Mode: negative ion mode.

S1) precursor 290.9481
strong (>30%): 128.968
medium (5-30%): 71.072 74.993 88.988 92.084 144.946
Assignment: Reads as inorganic or metal-containing ion. Retention 5.0 min. Collision energy 40.

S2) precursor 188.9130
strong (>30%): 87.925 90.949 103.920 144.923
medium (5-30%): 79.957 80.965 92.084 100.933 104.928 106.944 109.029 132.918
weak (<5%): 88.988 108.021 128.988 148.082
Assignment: Reads as inorganic or metal-containing ion. Retention 5.0 min. Collision energy 40.

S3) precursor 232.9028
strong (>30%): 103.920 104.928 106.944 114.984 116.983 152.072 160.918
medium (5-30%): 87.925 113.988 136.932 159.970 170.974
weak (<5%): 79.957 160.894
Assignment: Reads as inorganic or metal-containing ion. Retention 5.0 min. Collision energy 40.

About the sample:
Sample origin: Canis lupus familiaris
Instrument: Thermo Q Exactive Orbitrap
Material: serum
Run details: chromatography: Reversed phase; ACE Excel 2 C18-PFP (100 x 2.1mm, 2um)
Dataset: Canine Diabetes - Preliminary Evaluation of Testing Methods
